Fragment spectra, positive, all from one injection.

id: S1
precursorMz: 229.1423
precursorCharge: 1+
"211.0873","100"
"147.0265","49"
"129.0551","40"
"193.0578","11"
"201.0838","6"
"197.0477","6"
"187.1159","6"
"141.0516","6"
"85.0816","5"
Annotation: Best ion formula, uncertain: C12H21O4+. This scan alone may not settle the call. Much of the strong signal is not assigned to this ion. Eluted at 10.6 min.

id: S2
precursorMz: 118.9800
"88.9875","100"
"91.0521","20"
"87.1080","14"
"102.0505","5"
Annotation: Reads as inorganic or metal-containing ion. This scan alone may not settle the call. Eluted at 10.6 min.

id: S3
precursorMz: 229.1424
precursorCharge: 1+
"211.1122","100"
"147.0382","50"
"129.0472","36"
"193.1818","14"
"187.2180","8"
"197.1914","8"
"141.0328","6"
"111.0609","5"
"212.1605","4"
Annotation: Best ion formula, uncertain: C12H21O4+. This scan alone may not settle the call. Much of the strong signal is not assigned to this ion. Eluted at 10.5 min.

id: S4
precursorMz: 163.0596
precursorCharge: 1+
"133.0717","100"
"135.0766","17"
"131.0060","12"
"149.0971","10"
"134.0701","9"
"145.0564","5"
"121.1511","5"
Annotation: Best ion formula, uncertain: C6H11O5+. This scan alone may not settle the call. Much of the strong signal is not assigned to this ion. Eluted at 10.6 min.

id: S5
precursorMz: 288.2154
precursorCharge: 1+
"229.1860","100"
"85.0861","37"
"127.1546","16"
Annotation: Composition C15H30NO4+; not identified further. This scan alone may not settle the call. Much of the strong signal is not assigned to this ion. Eluted at 10.6 min.

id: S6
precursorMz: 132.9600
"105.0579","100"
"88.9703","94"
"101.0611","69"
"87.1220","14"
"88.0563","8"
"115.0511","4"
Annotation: Reads as inorganic or metal-containing ion. This scan alone may not settle the call. Eluted at 10.5 min.

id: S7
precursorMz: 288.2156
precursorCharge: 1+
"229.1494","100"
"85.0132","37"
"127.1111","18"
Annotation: Best ion formula, uncertain: C15H30NO4+. This scan alone may not settle the call. Much of the strong signal is not assigned to this ion. Eluted at 10.6 min.

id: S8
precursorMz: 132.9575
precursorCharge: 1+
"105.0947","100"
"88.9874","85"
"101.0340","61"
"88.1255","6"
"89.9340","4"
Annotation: Reads as inorganic or metal-containing ion. This scan alone may not settle the call. Eluted at 10.6 min.

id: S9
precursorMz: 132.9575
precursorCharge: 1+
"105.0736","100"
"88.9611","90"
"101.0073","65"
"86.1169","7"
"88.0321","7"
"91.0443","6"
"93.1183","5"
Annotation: Reads as inorganic or metal-containing ion. This scan alone may not settle the call. Eluted at 10.6 min.

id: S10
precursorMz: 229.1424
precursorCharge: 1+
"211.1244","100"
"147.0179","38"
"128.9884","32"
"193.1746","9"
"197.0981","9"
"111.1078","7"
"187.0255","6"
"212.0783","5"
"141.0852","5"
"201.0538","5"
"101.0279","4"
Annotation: Best ion formula, uncertain: C12H21O4+. This scan alone may not settle the call. Much of the strong signal is not assigned to this ion. Eluted at 10.6 min.

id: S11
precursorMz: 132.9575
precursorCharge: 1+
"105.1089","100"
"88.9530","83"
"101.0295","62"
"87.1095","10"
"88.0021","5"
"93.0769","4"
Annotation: Reads as inorganic or metal-containing ion. This scan alone may not settle the call. Eluted at 10.6 min.

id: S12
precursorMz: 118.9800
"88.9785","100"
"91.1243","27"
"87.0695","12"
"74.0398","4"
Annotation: Reads as inorganic or metal-containing ion. This scan alone may not settle the call. Eluted at 10.5 min.

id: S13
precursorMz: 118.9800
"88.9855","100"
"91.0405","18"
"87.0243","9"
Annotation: Reads as inorganic or metal-containing ion. This scan alone may not settle the call. Eluted at 10.6 min.

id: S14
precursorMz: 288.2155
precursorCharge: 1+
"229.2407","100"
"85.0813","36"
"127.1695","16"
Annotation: Composition C15H30NO4+; not identified further. This scan alone may not settle the call. Much of the strong signal is not assigned to this ion. Eluted at 10.6 min.

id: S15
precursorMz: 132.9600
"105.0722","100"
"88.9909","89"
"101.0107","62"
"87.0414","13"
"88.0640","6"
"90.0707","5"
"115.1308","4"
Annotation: Reads as inorganic or metal-containing ion. This scan alone may not settle the call. Eluted at 10.6 min.

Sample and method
Source: Homo sapiens
Acquired on: LTQ Orbitrap Velos (Thermo Scientific)
Preparation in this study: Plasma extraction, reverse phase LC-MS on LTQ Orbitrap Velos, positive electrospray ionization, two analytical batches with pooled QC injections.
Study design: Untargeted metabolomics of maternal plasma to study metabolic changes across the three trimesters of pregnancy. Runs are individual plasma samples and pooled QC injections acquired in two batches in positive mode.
Material: maternal plasma
Dataset: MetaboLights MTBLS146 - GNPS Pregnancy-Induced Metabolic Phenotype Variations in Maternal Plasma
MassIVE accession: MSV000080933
